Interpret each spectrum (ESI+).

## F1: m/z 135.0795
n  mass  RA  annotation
1  107.0854  1.000  C8H11+ (CO lost)
2  135.0802  0.122  C9H11O+ (precursor)
3  105.0698  0.108  C8H9+ (CH2O lost)
4  91.0541  0.101  C7H7+ (C2H4O lost)
5  109.0646  0.051  C7H9O+ (C2H2 lost)
-> Likely formula C9H10O ([M+H]+, ion C9H11O+). Class: Benzene and substituted derivatives. tR 4.5 min.
Possible structures for C9H10O [M+H]+ (probability): 3,4-Dimethylbenzaldehyde, Cc1ccc(C=O)cc1C (15%); 2,4-Dimethylbenzaldehyde, Cc1ccc(C=O)c(C)c1 (7%); 3,5-Dimethylbenzaldehyde, Cc1cc(C)cc(C=O)c1 (4%); none of these (74%)

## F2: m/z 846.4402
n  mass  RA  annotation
1  119.0854  1.000  C9H11+
2  135.0802  0.281  C9H11O+
3  415.2111  0.186  C24H31O6+
4  281.1377  0.053  C15H21O5+
5  107.0854  0.049  C8H11+
-> Tentatively Dimethyldibenzylidene sorbitol, Cc1ccc(C2OC3COC(c4ccc(C)c(C)c4)OC3C(C(O)CO)O2)cc1C or a related isomer (C24H30O6, [2M+NH4]+). Another ion of the same compound would help confirm this. tR 4.5 min.

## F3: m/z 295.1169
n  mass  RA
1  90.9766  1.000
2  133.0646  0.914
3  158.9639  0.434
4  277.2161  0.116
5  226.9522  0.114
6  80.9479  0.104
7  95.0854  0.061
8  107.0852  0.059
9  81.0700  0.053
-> Ion formula C15H19O6+; adduct and structure open. This scan alone may not settle the call. Some main peaks are unassigned, so the spectrum may be mixed. tR 4.5 min.

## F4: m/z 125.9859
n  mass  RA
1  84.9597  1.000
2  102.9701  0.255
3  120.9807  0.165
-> Reads as calcium adduct ion (CaC3H4NO2+). tR 4.5 min.

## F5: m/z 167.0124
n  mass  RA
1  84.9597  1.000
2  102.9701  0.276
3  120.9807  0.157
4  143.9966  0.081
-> Likely inorganic or metal-containing ion. tR 4.6 min.

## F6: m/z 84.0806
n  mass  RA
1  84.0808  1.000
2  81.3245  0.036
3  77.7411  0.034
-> Tentative composition C5H10N+. May be an in-source fragment. tR 4.7 min.

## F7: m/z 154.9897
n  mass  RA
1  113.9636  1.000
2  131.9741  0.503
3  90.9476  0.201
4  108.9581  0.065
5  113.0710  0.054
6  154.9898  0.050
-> Likely inorganic or metal-containing ion. tR 4.7 min.

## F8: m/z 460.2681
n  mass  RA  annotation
1  119.0854  1.000  C9H11+
2  135.0802  0.272  C9H11O+
3  133.0646  0.198  C9H9O+
4  107.0855  0.061  C8H11+
5  281.1378  0.047  C15H21O5+ (C11H17NO lost)
6  415.2115  0.044  C24H31O6+ (C2H7N lost)
-> Likely formula C26H34O6 ([M+NH4]+, ion C26H38NO6+). This scan alone may not settle the call. tR 4.7 min.

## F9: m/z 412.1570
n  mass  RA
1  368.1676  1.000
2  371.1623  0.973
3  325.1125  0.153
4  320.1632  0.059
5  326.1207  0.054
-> Reads as iron adduct ion (FeC16H36O6S+). tR 4.8 min.

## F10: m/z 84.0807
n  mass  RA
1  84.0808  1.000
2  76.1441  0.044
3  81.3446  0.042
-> Tentative composition C5H10N+. This scan alone may not settle the call. tR 4.9 min.

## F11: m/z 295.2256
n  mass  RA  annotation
1  277.2157  1.000  C18H29O2+ (H2O lost)
2  90.9765  0.617
3  295.2260  0.331  C18H31O3+ (precursor)
4  158.9640  0.328
5  249.2209  0.239  C17H29O+ (CH2O2 lost)
6  95.0854  0.140  C7H11+
7  259.2061  0.131  C18H27O+ (2 H2O lost)
8  231.2103  0.129  C17H27+ (CH2O2 + H2O lost)
9  109.1010  0.114  C8H13+ (C10H18O3 lost)
10  81.0700  0.111  C6H9+
11  241.1944  0.101  C18H25+ (3 H2O lost)
12  121.1010  0.094  C9H13+ (C9H18O3 lost)
13  226.9513  0.079
14  165.1274  0.076  C11H17O+ (C7H14O2 lost)
15  107.0854  0.076  C8H11+ (C10H20O3 lost)
16  179.1433  0.070  C12H19O+ (C6H12O2 lost)
17  113.0959  0.067  C7H13O+ (C11H18O2 lost)
18  149.1323  0.066  C11H17+ (C7H14O3 lost)
19  193.1586  0.066  C13H21O+ (C5H10O2 lost)
20  147.1170  0.063  C11H15+ (C7H16O3 lost)
21  135.1166  0.060  C10H15+ (C8H16O3 lost)
22  123.1168  0.059  C9H15+ (C9H16O3 lost)
23  93.0697  0.058  C7H9+
24  177.1638  0.050  C13H21+ (C5H10O3 lost)
25  163.1477  0.050  C12H19+ (C6H12O3 lost)
26  97.0648  0.049  C6H9O+ (C12H22O2 lost)
27  105.0697  0.045  C8H9+ (C10H22O3 lost)
-> Likely formula C18H30O3 ([M+H]+, ion C18H31O3+). tR 4.9 min.

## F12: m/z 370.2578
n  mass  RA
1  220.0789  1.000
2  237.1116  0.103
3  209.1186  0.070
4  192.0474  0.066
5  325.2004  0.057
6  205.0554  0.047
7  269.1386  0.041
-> Ion formula C20H36NO5+; adduct and structure open. This scan alone may not settle the call. Some main peaks are unassigned, so the spectrum may be mixed. tR 4.9 min.

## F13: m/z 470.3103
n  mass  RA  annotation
1  175.0963  1.000  C8H15O4+
2  323.1484  0.612
3  379.2108  0.367
4  267.1220  0.335  C14H19O5+
5  323.1853  0.182  C18H27O5+ (C7H17NO2 lost)
6  219.1743  0.177  C15H23O+
7  341.1590  0.143  C17H25O7+ (C8H19N lost)
8  163.1116  0.135  C11H15O+
9  83.0492  0.114  C5H7O+
10  149.0597  0.099  C9H9O2+
11  107.0489  0.079  C7H7O+
12  101.0599  0.043  C5H9O2+
-> Likely formula C25H40O7 ([M+NH4]+, ion C25H44NO7+). tR 5.0 min.
Possible structures for C25H40O7 [M+NH4]+ (probability): CCC(=O)OCC(CO)(CO)COC(=O)CCc1cc(C(C)(C)C)c(O)c(C(C)(C)C)c1 (in silico) (20%); none of these (80%)

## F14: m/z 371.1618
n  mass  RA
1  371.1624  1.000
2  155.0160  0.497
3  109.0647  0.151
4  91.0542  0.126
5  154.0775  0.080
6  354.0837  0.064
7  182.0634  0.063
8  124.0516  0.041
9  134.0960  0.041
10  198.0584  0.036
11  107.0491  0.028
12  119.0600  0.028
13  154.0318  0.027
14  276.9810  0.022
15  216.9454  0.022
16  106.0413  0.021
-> Likely siloxane background ion. This scan alone may not settle the call. tR 5.0 min.

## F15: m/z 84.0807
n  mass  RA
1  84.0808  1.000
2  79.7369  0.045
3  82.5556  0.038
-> Tentative composition C5H10N+. This scan alone may not settle the call. tR 5.0 min.

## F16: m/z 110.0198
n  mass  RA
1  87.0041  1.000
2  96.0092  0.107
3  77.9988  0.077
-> Reads as magnesium adduct ion (MgC2H4N3O+). tR 5.1 min.

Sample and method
Sample origin: Homo sapiens
Acquired on: Q Exactive
Study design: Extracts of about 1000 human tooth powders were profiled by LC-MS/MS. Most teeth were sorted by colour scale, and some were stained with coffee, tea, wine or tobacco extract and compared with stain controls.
Clinical group: no disease reported
Method: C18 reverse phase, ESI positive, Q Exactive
Extract: methanol-water (1:1)
Material: tooth powder
Study: phase2 1000 teeth
Accession: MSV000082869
